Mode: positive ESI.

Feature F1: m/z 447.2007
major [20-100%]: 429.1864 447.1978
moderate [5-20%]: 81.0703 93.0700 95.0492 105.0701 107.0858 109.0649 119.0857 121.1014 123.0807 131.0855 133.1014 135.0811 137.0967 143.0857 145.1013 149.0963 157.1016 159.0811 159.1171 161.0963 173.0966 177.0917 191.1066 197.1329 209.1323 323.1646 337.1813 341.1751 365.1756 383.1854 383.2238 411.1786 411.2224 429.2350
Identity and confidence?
Low-mass fragments fit 149.0963 C10H13O+, 143.0857 C11H11+, 137.0967 C9H13O+, 135.0811 C9H11O+, 131.0855 C10H11+, 123.0807 C8H11O+, 121.1014 C9H13+, 119.0857 C9H11+, 109.0649 C7H9O+, 107.0858 C8H11+, 105.0701 C8H9+, 95.0492 C6H7O+, 93.0700 C7H9+, 81.0703 C6H9+. Observed at 6.7 min.

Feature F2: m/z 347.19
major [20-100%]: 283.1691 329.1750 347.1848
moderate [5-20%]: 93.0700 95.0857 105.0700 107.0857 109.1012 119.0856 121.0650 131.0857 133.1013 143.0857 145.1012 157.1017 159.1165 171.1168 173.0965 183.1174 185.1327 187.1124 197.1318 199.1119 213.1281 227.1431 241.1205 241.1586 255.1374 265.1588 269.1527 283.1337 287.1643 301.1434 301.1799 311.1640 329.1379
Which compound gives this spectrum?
Low-mass fragments fit 171.1168 C13H15+, 143.0857 C11H11+, 131.0857 C10H11+, 121.0650 C8H9O+, 119.0856 C9H11+, 109.1012 C8H13+, 107.0857 C8H11+, 105.0700 C8H9+, 95.0857 C7H11+, 93.0700 C7H9+. Observed at 6.6 min.

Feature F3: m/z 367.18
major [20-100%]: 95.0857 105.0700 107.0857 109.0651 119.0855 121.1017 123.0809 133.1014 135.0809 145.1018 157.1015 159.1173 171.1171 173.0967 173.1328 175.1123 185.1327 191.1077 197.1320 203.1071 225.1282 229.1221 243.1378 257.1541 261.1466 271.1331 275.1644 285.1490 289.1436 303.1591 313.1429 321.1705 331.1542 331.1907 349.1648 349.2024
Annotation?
Likely calcium adduct ion: CaC18H31O5+. Observed at 6.5 min.

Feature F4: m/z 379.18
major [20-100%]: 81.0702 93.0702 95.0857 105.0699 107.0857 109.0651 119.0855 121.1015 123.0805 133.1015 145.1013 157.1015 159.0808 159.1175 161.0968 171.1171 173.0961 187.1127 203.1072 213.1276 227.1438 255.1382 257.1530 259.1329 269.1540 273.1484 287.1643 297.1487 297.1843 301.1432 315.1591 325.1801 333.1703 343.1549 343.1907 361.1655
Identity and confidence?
Likely calcium adduct ion: CaC16H34NO4Cl+. Observed at 6.6 min.

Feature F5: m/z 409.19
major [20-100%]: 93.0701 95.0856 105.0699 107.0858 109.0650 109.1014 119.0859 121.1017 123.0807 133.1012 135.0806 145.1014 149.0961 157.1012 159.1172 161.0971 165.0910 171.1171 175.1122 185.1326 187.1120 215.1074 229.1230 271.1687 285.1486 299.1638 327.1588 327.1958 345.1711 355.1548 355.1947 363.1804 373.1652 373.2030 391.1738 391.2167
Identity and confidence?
Likely calcium adduct ion: CaC17H36NO5Cl+. Observed at 6.6 min.

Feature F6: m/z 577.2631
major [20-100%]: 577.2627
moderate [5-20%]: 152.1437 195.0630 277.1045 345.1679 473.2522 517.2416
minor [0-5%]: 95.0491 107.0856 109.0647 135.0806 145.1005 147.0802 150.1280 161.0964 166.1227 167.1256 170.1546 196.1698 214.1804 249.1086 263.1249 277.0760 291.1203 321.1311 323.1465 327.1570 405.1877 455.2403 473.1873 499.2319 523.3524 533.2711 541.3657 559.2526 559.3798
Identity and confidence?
Low-mass fragments fit 166.1227 C10H16NO+, 152.1437 C10H18N+, 150.1280 C10H16N+, 147.0802 C10H11O+, 109.0647 C7H9O+, 95.0491 C6H7O+. Observed at 6.6 min.

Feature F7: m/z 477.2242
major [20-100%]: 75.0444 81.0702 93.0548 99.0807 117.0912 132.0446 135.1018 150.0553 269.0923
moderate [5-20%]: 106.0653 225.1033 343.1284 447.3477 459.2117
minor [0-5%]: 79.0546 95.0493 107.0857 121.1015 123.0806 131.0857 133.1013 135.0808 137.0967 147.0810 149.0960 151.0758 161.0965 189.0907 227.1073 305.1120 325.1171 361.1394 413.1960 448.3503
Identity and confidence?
Low-mass fragments fit 135.1018 C6H15O3+, 117.0912 C6H13O2+, 106.0653 C7H8N+, 99.0807 C6H11O+, 93.0548 C3H9O3+, 81.0702 C6H9+, 75.0444 C3H7O2+. Observed at 6.6 min.

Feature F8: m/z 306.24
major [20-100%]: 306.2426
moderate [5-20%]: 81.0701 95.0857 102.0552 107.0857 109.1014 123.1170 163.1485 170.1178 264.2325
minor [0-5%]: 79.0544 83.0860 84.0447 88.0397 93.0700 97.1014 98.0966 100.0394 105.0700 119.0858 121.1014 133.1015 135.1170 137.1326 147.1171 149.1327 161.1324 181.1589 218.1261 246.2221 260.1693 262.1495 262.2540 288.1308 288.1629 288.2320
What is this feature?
Low-mass fragments fit 170.1178 C9H16NO2+, 137.1326 C10H17+, 123.1170 C9H15+, 109.1014 C8H13+, 105.0700 C8H9+, 102.0552 C4H8NO2+, 100.0394 C4H6NO2+, 98.0966 C6H12N+, 97.1014 C7H13+, 95.0857 C7H11+, 93.0700 C7H9+, 88.0397 C3H6NO2+, 84.0447 C4H6NO+, 83.0860 C6H11+, 81.0701 C6H9+, 79.0544 C6H7+. Observed at 6.5 min.

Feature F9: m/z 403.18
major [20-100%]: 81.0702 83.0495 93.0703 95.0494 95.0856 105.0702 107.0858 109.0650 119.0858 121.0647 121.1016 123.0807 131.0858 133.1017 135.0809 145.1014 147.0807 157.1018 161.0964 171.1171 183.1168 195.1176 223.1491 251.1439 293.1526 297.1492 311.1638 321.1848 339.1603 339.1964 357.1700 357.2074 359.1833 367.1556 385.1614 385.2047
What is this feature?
Low-mass fragments fit 171.1171 C13H15+, 135.0809 C9H11O+, 131.0858 C10H11+, 123.0807 C8H11O+, 121.1016 C9H13+, 121.0647 C8H9O+, 119.0858 C9H11+, 109.0650 C7H9O+, 107.0858 C8H11+, 105.0702 C8H9+, 95.0856 C7H11+, 95.0494 C6H7O+, 93.0703 C7H9+, 83.0495 C5H7O+, 81.0702 C6H9+. Observed at 6.4 min.

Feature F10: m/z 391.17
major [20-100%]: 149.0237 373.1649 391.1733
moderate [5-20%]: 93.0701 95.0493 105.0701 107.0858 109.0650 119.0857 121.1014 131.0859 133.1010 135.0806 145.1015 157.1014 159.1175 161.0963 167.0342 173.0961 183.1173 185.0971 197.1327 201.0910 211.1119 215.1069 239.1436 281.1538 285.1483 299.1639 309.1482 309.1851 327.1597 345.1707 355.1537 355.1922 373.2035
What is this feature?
Likely calcium adduct ion: CaC16H33NO5S+. Observed at 6.5 min.

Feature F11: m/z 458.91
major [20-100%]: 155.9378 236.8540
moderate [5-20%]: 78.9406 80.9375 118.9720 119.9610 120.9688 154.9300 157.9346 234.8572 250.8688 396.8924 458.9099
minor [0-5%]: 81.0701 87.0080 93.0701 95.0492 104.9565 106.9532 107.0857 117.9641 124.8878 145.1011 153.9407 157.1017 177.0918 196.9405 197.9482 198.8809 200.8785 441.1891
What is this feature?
Likely inorganic or metal-containing ion. Observed at 6.4 min.

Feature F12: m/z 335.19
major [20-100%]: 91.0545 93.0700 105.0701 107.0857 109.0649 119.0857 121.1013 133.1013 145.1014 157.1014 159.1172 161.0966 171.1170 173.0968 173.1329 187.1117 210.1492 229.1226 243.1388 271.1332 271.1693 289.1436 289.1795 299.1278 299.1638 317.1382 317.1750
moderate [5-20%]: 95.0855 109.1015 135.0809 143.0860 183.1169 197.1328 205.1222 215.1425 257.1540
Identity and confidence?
Likely calcium adduct ion: CaC18H31O3+. Observed at 6.7 min.

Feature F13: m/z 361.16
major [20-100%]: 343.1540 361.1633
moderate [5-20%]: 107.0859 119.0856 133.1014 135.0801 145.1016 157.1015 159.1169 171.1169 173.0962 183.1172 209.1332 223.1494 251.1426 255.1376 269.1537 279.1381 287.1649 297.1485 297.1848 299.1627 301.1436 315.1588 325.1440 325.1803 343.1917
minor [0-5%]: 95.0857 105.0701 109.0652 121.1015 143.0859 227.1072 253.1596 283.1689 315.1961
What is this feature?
Likely calcium adduct ion: CaC15H31NO4S+. Observed at 6.7 min.

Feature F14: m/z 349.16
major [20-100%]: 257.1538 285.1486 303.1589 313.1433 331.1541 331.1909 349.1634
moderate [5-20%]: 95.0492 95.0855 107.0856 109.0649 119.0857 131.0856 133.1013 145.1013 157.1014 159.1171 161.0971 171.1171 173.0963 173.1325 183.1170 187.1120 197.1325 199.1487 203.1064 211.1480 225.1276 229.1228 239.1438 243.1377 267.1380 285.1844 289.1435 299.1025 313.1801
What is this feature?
Likely calcium adduct ion: CaC14H31NO4S+. Observed at 6.4 min.

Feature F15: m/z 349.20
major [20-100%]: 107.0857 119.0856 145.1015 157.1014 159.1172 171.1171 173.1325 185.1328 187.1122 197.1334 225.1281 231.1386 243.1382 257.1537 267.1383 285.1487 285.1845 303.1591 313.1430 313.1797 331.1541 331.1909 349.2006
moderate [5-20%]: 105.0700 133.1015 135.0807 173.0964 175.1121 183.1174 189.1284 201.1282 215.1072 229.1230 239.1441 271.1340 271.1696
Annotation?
Low-mass fragments fit 173.1325 C13H17+, 171.1171 C13H15+, 135.0807 C9H11O+, 119.0856 C9H11+, 107.0857 C8H11+, 105.0700 C8H9+. Observed at 6.7 min.

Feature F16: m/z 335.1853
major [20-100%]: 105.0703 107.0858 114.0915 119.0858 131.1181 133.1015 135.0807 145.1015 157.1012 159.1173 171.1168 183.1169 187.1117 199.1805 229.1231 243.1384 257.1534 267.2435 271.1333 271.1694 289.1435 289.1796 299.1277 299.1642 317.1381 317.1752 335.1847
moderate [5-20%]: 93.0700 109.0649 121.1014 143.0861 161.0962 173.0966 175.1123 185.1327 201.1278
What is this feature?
Low-mass fragments fit 171.1168 C13H15+, 143.0861 C11H11+, 135.0807 C9H11O+, 131.1181 C6H15N2O+, 121.1014 C9H13+, 119.0858 C9H11+, 114.0915 C6H12NO+, 109.0649 C7H9O+, 107.0858 C8H11+, 105.0703 C8H9+, 93.0700 C7H9+. Observed at 6.6 min.

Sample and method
Source given for the study: environmental samples
Instrument: Q Exactive
Sample metadata: method: C18 reverse phase, positive ESI, Q Exactive; material: seawater dissolved organic matter; latitude and longitude as deposited: 34.85 N, 121.50 W; extract: PPL solid-phase extraction, methanol elution
Project: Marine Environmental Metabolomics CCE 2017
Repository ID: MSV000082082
